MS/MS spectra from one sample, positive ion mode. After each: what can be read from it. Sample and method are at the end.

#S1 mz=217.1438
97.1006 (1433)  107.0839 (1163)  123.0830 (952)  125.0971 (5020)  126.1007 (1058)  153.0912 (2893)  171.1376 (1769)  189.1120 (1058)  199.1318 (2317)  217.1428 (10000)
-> Composition C11H21O4+; not identified further. tR 266 s.

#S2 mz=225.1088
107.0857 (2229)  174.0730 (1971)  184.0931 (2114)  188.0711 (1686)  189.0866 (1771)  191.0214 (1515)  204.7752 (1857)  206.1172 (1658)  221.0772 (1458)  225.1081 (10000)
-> Composition C10H18NaO4+; not identified further. This ion alone may not settle the call. Much of the strong signal is not assigned to this ion. tR 244 s.

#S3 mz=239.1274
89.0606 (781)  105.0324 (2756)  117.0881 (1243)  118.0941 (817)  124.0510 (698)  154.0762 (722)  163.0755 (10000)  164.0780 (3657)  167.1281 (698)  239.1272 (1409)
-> Ion C13H19O4+, likely [M+H]+ of C13H18O4; structure open. tR 257 s.
Peaks: 105.0324 = C7H5O+; 163.0755 = C10H11O2+ (C3H8O2 lost); 239.1272 = C13H19O4+ precursor
Structure candidates for C13H18O4 [M+H]+, most likely first: 0.37 1-(2-hydroxypropoxy)propan-2-yl benzoate, CC(O)COCC(C)OC(=O)c1ccccc1; 0.09 1-(1-hydroxypropan-2-yloxy)propan-2-yl benzoate, CC(CO)OCC(C)OC(=O)c1ccccc1; 0.54 not listed

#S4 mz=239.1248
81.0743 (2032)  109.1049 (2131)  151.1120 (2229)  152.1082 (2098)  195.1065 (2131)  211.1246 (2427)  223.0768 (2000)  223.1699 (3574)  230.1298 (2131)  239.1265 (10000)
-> Composition C11H20NaO4+; not identified further. This ion alone may not settle the call. Much of the strong signal is not assigned to this ion. tR 244 s.

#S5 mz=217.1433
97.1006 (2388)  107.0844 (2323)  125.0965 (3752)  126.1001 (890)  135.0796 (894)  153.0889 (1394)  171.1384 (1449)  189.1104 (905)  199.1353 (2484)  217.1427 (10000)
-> Tentatively azelaic acid monoethyl ester, CCOC(=O)CCCCCCCC(=O)O (C11H20O4, [M+H]+). tR 267 s.
Peaks: 97.1006 = C7H13+; 107.0844 = C8H11+; 125.0965 = C8H13O+ (C3H8O3 lost); 135.0796 = C9H11O+ (C2H10O3 lost); 171.1384 = C10H19O2+ (CH2O2 lost); 189.1104 = C9H17O4+ (C2H4 lost); 217.1427 = C11H21O4+ precursor
Structure candidates for C11H20O4 [M+H]+, most likely first: 0.51 azelaic acid monoethyl ester, CCOC(=O)CCCCCCCC(=O)O; 0.03 Undecanedioic acid, O=C(O)CCCCCCCCCC(=O)O; 0.46 not listed

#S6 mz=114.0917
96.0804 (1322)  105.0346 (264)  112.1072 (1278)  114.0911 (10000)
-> Composition C6H12NO+; not identified further. This scan alone may not settle the call. tR 266 s.

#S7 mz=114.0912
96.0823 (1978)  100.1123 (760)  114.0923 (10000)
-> Composition C6H12NO+; not identified further. This scan alone may not settle the call. tR 272 s.

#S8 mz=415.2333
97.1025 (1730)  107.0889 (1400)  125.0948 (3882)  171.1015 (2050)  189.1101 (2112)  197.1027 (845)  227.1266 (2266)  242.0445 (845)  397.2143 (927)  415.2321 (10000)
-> No formula scored well. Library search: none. tR 267 s.

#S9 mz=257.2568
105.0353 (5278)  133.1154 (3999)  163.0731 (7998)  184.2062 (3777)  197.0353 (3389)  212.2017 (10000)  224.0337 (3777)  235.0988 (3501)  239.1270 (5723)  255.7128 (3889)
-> Tentative composition C15H33N2O+. This scan alone may not settle the call. Much of the strong signal is not assigned to this ion. tR 258 s.

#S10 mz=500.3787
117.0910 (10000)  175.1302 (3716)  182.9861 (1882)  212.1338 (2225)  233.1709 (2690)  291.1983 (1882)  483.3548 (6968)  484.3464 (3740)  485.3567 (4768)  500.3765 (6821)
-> Neutral losses: NH3 to 483.3548. No formula scored well. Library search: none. tR 273 s.

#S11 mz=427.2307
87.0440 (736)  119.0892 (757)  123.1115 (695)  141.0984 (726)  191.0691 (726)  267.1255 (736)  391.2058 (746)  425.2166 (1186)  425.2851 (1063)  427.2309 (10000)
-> Tentative composition C20H36NaO8+. This ion alone may not settle the call. tR 260 s.

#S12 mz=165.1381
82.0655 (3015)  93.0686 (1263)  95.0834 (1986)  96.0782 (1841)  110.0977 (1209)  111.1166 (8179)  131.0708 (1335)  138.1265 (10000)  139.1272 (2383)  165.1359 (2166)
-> Ion C10H17N2+, likely [M+H]+ of C10H16N2; structure open. This scan alone may not settle the call. tR 265 s.
Peaks: 82.0655 = C5H8N+ (C5H9N lost); 93.0686 = C7H9+ (C3H8N2 lost); 111.1166 = C8H15+ (C2H2N2 lost); 138.1265 = C9H16N+ (HCN lost)
Structure candidates for C10H16N2 [M+H]+, most likely first: 0.08 2,5-diisocyano-2,4-dimethylhexane, [C-]#[N+]C(C)C(C)CC(C)(C)[N+]#[C-]; 0.03 1-isocyano-4-(isocyanomethyl)heptane, [C-]#[N+]CCCC(CCC)C[N+]#[C-]; 0.89 not listed

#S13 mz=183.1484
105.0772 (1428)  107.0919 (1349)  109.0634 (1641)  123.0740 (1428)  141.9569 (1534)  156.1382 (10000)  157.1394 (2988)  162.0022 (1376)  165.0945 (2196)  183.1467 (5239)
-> Neutral losses: HCN to 156.1382. By mass alone: 156.1382 C9H18NO+. No formula scored well. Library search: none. tR 239 s.

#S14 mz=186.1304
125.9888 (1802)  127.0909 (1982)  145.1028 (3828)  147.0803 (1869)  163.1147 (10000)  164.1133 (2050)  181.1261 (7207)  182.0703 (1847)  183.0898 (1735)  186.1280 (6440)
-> No formula scored well. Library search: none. tR 245 s.

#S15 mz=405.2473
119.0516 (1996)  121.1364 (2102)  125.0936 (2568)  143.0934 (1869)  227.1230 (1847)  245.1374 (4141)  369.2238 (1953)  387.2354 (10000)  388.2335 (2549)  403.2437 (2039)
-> Composition C20H37O8+; not identified further. This scan alone may not settle the call. Much of the strong signal is not assigned to this ion. tR 259 s.

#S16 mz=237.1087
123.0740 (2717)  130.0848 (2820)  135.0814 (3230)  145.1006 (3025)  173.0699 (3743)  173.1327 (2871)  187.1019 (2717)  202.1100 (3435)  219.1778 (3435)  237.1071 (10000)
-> Tentative composition C11H18NaO4+. This ion alone may not settle the call. Much of the strong signal is not assigned to this ion. tR 238 s.

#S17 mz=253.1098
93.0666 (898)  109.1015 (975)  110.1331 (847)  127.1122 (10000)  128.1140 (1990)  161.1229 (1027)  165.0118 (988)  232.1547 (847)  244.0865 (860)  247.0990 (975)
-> Tentative composition C10H21O5S+. tR 239 s.
Peaks: 109.1015 = C8H13+; 127.1122 = C8H15O+
Structure candidates for C10H20O5S [M+H]+, most likely first: 0.45 2-octanoyloxyethanesulfonic acid, CCCCCCCC(=O)OCCS(=O)(=O)O; 0.55 not listed

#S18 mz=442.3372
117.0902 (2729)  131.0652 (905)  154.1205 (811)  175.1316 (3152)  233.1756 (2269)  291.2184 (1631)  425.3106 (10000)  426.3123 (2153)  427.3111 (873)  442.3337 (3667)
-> Likely PPG (7), CC(O)COC(C)COC(C)COC(C)COC(C)COC(C)COC(C)CO (C21H44O8, [M+NH4]+). This scan alone may not settle the call. tR 255 s.
Peaks: 117.0902 = C6H13O2+; 175.1316 = C9H19O3+; 233.1756 = C12H25O4+; 425.3106 = C21H45O8+ (NH3 lost); 442.3337 = C21H48NO8+ precursor
Structure candidates for C21H44O8 [M+NH4]+, most likely first: 0.74 PPG (7), CC(O)COC(C)COC(C)COC(C)COC(C)COC(C)COC(C)CO; 0.26 not listed

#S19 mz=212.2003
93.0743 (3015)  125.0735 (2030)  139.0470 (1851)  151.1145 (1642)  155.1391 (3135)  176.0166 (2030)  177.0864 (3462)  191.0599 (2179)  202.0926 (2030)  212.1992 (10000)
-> Tentative composition C13H26NO+. Much of the strong signal is not assigned to this ion. tR 251 s.

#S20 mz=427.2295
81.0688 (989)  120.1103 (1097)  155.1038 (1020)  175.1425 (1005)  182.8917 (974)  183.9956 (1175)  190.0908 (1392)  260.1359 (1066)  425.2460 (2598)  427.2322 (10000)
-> Composition C20H36NaO8+; not identified further. This ion alone may not settle the call. tR 260 s.

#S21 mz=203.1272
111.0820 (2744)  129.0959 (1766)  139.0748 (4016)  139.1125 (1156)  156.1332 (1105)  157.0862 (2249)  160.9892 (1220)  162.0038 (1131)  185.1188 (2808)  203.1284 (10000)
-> Composition C10H19O4+; not identified further. tR 242 s.

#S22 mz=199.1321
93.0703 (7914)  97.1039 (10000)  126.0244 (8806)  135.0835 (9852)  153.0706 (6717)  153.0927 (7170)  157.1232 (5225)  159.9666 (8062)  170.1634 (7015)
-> Composition C11H19O3+; not identified further. This scan alone may not settle the call. tR 270 s.

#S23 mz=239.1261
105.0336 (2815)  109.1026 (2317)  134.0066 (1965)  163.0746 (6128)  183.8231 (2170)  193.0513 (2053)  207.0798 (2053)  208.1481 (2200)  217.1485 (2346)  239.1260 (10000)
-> Tentative composition C13H19O4+. This scan alone may not settle the call. Much of the strong signal is not assigned to this ion. tR 259 s.

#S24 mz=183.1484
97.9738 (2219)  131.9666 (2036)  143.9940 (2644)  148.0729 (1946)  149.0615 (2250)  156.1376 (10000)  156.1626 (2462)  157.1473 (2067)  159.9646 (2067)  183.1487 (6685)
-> Tentative composition C10H19N2O+. Much of the strong signal is not assigned to this ion. tR 244 s.

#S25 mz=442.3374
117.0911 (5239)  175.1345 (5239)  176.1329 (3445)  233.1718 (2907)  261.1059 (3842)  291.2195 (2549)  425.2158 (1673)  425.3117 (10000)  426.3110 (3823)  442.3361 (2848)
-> Tentative composition C21H48NO8+. tR 256 s.

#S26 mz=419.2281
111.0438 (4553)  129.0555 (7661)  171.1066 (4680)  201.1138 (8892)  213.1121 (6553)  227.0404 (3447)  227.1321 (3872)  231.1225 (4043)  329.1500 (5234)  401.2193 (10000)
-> Tentative composition C20H35O9+. This scan alone may not settle the call. tR 255 s.

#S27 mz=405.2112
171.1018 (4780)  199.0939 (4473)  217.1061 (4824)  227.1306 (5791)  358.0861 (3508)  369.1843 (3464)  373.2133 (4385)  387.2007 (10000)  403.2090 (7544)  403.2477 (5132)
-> Neutral losses: H2O to 387.2007. By mass alone: 171.1018 C9H15O3+. No formula scored well. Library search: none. tR 243 s.

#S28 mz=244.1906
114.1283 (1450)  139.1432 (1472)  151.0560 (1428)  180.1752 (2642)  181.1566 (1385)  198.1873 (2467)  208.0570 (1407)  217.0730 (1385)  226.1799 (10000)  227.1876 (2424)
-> Ion C13H26NO3+, likely [M+H]+ of C13H25NO3; structure open. tR 255 s.

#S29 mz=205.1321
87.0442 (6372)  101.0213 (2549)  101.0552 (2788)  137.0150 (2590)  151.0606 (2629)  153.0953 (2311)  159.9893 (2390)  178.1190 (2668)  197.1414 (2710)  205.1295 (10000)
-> No formula scored well. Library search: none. tR 249 s.

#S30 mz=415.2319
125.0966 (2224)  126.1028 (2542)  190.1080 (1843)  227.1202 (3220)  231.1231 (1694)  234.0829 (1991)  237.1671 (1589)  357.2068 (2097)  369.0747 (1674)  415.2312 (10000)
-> Tentative composition C21H35O8+. This ion alone may not settle the call. Much of the strong signal is not assigned to this ion. tR 268 s.

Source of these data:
Species: Homo sapiens
Mass spectrometer: maXis
Preparation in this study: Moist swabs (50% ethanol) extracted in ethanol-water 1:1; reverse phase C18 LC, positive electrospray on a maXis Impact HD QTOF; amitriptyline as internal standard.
Clinical group: healthy
Method: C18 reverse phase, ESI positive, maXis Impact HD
Extract: ethanol-water (1:1)
Material: skin swab, palm
Study: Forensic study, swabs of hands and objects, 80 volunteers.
